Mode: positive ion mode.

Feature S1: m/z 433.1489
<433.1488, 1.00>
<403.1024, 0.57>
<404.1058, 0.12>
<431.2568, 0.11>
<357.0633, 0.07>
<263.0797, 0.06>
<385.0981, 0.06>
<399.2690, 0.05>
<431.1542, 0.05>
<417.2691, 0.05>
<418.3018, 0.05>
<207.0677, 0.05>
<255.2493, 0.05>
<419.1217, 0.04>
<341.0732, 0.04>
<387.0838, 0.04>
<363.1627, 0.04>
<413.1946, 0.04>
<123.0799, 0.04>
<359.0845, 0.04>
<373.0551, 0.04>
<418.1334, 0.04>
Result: Tentatively COc1cc(-c2oc3c(OC)c(OC)cc(OC)c3c(=O)c2OC)cc(OC)c1OC or a related isomer (C22H24O9, [M+H]+). Likely class: Flavonoids. tR 281 s.
Chance of each structure for C22H24O9 [M+H]+: Agecorynin C, COc1cc(OC)c(-c2cc(=O)c3c(OC)c(OC)c(OC)c(OC)c3o2)cc1OC (9%); COc1cc(-c2oc3c(OC)c(OC)cc(OC)c3c(=O)c2OC)cc(OC)c1OC (3%); other (88%)
Annotated peaks: 433.1488 precursor; 403.1024 C20H19O9+ loss of C2H6; 123.0799 C8H11O+

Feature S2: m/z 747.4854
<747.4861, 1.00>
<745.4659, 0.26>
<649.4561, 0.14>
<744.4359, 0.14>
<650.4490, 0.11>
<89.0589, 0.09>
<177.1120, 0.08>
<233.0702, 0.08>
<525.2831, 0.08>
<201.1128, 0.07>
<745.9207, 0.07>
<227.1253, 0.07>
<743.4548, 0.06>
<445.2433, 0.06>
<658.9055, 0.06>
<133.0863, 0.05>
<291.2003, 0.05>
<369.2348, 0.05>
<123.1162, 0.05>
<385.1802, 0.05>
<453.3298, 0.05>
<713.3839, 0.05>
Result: Small ions: 123.1162 C9H15+, 89.0589 C4H9O2+. No formula scored well. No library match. tR 350 s.

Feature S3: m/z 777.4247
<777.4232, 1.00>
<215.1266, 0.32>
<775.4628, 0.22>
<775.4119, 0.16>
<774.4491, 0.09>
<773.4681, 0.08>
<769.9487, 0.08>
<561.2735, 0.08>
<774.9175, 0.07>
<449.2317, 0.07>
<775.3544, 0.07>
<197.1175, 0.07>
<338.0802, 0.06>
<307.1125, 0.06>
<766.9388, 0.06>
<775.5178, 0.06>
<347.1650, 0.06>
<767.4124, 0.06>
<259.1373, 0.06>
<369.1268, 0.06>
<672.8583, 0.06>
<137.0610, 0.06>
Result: No formula scored well. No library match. tR 279 s.

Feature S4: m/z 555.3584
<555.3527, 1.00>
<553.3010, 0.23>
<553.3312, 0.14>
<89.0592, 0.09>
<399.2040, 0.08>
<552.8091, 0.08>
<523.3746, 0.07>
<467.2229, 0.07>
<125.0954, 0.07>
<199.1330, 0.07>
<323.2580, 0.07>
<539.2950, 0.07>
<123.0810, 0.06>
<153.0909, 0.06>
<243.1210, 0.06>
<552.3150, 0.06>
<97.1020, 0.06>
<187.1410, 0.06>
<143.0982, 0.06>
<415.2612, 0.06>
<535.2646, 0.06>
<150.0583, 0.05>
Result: Small ions: 153.0909 C9H13O2+, 89.0592 C4H9O2+. No formula scored well. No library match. tR 316 s.

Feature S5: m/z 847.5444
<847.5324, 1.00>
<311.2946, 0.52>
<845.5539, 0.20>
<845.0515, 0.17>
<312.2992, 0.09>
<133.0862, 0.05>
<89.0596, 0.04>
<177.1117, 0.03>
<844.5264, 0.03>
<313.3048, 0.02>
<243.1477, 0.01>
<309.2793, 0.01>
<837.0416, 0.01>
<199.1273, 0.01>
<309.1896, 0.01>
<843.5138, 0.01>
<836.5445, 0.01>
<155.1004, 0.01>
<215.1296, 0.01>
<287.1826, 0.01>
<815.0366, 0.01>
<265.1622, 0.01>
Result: Small ions: 133.0862 C6H13O3+, 89.0596 C4H9O2+. No formula scored well. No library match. tR 449 s.
